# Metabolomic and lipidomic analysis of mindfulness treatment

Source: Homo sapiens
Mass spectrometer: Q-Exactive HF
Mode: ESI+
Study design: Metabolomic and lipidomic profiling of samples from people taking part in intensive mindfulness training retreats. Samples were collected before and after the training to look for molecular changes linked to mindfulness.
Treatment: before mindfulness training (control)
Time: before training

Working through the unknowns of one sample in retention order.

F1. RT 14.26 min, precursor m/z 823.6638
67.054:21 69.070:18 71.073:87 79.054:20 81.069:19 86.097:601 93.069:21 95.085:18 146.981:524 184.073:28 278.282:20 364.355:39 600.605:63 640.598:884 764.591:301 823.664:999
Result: C46H93N2NaO6P+; most likely C46H93N2O6P as [M+Na]+. No structure assigned. Class: Sphingolipids.

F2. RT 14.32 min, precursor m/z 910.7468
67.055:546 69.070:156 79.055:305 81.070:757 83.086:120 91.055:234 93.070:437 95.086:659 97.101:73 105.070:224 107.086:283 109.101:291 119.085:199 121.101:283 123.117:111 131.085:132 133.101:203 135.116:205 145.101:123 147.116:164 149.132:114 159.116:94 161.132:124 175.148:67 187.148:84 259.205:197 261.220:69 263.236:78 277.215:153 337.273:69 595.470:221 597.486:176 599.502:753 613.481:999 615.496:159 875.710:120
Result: Ion formula probably C57H100NO7+.

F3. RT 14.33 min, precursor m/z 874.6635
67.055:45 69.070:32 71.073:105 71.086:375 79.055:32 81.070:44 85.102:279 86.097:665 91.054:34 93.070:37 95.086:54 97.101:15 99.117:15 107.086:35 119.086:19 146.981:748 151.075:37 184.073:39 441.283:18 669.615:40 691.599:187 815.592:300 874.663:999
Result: Mass differences fit C3H9N to 815.592. Ion formula probably C50H94NNaO7P+.

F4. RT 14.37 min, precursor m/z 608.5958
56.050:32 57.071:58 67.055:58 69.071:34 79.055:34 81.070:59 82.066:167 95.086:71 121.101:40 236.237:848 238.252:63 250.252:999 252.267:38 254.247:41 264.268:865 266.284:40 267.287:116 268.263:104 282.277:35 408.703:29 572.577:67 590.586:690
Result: Mass differences fit H2O to 590.586. C39H78NO3+; most likely C39H77NO3 as [M+H]+. No structure assigned. Class: Sphingolipids.

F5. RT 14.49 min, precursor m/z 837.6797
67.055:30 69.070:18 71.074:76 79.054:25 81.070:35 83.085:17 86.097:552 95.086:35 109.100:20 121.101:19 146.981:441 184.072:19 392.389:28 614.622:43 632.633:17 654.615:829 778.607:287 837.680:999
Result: Likely the lipid SM 42:1;O2 (C47H95N2O6P, [M+Na]+).

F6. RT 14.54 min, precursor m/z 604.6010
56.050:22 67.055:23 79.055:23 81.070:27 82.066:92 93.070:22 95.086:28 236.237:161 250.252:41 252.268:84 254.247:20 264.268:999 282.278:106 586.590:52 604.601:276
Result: The ion is C40H78NO2+.

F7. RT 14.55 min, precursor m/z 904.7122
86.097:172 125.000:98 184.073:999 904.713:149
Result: C54H99NO7P+; most likely C54H98NO7P as [M+H]+. No structure assigned.

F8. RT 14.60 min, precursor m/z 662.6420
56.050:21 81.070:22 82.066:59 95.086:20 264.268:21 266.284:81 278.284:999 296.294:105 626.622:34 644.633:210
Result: Mass differences fit H2O to 644.633. A weak lead: Cer 43:2;O2, C43H83NO3, [M+H]+.

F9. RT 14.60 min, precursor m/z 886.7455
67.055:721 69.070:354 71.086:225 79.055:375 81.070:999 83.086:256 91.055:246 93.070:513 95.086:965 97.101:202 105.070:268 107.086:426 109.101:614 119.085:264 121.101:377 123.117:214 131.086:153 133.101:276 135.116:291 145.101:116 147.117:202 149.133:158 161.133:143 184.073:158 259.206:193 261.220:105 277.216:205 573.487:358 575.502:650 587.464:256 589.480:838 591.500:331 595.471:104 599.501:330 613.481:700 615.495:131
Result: Ion formula probably C55H100NO7+.

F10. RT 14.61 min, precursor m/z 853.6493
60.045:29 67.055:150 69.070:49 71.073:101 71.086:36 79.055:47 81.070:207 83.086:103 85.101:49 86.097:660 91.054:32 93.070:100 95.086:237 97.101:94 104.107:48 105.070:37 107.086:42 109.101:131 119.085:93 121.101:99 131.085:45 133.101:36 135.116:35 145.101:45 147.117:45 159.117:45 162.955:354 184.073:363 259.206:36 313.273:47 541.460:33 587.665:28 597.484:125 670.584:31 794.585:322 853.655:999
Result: By mass alone: 121.101 C9H13+, 109.101 C8H13+, 95.086 C7H11+, 93.070 C7H9+, 86.097 C5H12N+, 83.086 C6H11+, 81.070 C6H9+, 67.055 C5H7+. Formula: undetermined. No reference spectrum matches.

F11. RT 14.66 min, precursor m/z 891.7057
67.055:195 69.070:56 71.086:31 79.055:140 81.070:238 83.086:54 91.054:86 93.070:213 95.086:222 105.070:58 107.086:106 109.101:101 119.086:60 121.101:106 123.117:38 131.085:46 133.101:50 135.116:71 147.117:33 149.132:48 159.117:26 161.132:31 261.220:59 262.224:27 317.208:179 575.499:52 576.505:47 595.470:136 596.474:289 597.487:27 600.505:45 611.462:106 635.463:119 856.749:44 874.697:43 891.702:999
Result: By mass alone: 121.101 C9H13+, 109.101 C8H13+, 107.086 C8H11+, 95.086 C7H11+, 93.070 C7H9+, 81.070 C6H9+, 79.055 C6H7+, 67.055 C5H7+. Formula: undetermined. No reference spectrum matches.

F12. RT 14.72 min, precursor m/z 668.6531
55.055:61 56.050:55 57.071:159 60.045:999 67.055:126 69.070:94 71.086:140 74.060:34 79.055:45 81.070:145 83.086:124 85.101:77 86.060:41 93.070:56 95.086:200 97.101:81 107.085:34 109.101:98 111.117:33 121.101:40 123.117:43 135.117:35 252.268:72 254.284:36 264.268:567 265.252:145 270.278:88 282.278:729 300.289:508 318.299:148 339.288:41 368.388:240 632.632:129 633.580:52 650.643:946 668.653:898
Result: Likely the lipid Cer 42:0;O3 (C42H85NO4, [M+H]+).

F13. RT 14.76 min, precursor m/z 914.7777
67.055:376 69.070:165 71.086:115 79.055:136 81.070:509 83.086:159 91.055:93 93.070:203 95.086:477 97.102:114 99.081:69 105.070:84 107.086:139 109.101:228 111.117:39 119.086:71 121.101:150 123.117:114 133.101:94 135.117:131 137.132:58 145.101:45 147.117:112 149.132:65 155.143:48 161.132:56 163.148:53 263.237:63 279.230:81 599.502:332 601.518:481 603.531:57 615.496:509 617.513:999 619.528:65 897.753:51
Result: Ion formula probably C57H104NO7+.

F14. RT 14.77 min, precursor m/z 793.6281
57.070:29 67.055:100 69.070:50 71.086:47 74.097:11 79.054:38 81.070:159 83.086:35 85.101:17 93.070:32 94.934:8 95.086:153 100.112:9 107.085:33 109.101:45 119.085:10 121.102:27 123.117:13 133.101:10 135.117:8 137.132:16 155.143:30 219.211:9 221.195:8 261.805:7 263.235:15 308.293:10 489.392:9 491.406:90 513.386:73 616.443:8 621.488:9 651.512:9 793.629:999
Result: C49H86NaO6+; most likely C49H86O6 as [M+Na]+. No structure assigned.

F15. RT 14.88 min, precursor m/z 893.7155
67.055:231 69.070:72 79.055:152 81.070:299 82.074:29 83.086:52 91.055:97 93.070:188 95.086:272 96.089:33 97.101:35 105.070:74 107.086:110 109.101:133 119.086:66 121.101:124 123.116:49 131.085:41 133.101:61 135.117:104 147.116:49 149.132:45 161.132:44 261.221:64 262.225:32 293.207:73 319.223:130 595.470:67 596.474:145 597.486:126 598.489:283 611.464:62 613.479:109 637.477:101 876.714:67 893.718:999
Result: C55H98NaO7+; most likely C55H98O7 as [M+Na]+. No structure assigned.

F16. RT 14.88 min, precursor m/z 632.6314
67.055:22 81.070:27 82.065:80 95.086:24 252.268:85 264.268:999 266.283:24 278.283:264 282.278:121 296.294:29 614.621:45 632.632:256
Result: The ion is C42H82NO2+.
